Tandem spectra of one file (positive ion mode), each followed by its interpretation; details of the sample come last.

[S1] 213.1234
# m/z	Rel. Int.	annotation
88.077	0.058	C4H10NO+
111.044	0.076	C6H7O2+
113.965	0.249
116.071	0.618	C5H10NO2+
128.952	0.138
131.974	0.149
136.063	0.044
144.999	0.062
146.961	0.103
155.072	0.112
169.063	0.047	C7H9N2O3+
172.955	0.088
190.966	0.053
213.123	1.000	C10H17N2O3+ precursor
Call: [M+H]+ of C10H16N2O3; a weak lead is Pro-Pro, O=C(O)C1CCCN1C(=O)C1CCCN1 or something close to it. Likely class: Carboxylic acids and derivatives. Confidence 0.51. Observed at 0.4 min.
Possible structures for C10H16N2O3 [M+H]+ (probability): Pro-Pro, O=C(O)C1CCCN1C(=O)C1CCCN1 (35%); not listed (65%)

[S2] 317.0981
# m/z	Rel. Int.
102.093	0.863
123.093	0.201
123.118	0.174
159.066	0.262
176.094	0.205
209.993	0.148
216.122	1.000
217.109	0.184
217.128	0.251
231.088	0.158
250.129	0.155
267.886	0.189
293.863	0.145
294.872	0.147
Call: Fragments with one fitting formula: 123.118 C9H15+, 123.093 C7H11N2+. Observed at 0.9 min.

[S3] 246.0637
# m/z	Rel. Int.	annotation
84.961	0.077
85.029	0.427	C4H5O2+
111.046	0.182	C6H7O2+
114.092	1.000	C6H12NO+
124.087	0.244	C6H10N3+
146.061	0.135	C9H8NO+
155.072	0.266
158.119	0.217
188.073	0.444
204.079	0.218
224.930	0.158
231.088	0.238
237.912	0.136
246.065	0.273	C10H13KN3O2+ precursor
Call: Tentative composition C10H13KN3O2+. This ion alone may not settle the call. Confidence 0.85. Observed at 1.4 min.

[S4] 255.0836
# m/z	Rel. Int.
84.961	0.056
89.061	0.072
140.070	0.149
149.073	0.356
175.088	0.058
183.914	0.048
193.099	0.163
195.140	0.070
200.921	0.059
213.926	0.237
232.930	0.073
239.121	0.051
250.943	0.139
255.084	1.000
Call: Fragments with one fitting formula: 89.061 C4H9O2+. Possible markers: 89.061 (polyethylene glycol unit). Observed at 1.6 min.

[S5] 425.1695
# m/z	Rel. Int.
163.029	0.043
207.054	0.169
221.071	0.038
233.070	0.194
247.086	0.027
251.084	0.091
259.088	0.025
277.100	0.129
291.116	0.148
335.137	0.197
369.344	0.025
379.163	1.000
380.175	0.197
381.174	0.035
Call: Losses from the precursor: CH2O2 to 379.163. Ranked ion formulas (unconfirmed): C23H25N2O6+, score 0.45; C21H26N2NaO6+, score 0.09. Observed at 2.3 min.

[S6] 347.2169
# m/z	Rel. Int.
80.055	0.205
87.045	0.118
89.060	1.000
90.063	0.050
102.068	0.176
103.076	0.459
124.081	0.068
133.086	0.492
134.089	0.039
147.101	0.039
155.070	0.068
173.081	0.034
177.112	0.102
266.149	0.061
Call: Fragments with one fitting formula: 89.060 C4H9O2+, 87.045 C4H7O2+. Possible markers: 89.060 (polyethylene glycol unit). Observed at 4.1 min.

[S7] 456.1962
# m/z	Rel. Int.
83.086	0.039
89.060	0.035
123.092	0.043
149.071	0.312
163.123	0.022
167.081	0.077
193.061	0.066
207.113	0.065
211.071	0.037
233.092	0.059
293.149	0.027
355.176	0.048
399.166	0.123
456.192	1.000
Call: Fragments with one fitting formula: 89.060 C4H9O2+, 83.086 C6H11+. Ranked ion formulas (unconfirmed): C24H30N3O4S+, score 0.19. Observed at 4.2 min.

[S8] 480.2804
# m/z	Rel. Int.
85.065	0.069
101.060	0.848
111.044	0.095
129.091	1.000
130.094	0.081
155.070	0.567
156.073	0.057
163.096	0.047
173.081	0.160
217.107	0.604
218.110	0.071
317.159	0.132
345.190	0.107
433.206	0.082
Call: Ranked ion formulas (unconfirmed): C26H42NO5S+, score 0.35; C22H42NO10+, score 0.21. Observed at 5.6 min.

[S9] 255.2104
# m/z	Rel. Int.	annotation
117.070	0.013
131.085	0.131	C10H11+
132.089	0.015
143.085	0.036
144.175	0.027
159.117	0.051	C12H15+
163.027	0.016
173.132	1.000	C13H17+
174.136	0.171
185.132	0.205	C14H17+
186.136	0.038
199.148	0.013
209.119	0.019
255.210	0.028	C19H27+ precursor
Call: Tentative composition C19H27+. Confidence 0.65. Observed at 6.9 min.

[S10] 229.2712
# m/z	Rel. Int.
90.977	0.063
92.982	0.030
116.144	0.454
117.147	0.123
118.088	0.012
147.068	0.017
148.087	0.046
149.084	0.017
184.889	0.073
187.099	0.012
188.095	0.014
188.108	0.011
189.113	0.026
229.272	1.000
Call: Composition C15H34N+; not identified further. Likely class: Organonitrogen compounds. What was isolated is the M+1 isotope of that ion. Confidence 0.93. Observed at 10.8 min.

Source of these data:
Organism or sample type: Homo sapiens
MS platform: Q Exactive
Study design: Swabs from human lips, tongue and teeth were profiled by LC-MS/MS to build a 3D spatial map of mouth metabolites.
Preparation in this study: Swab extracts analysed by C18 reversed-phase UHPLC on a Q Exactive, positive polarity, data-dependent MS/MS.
Method: C18 RP-UHPLC, Q Exactive, positive mode
Material: mouth swab
Data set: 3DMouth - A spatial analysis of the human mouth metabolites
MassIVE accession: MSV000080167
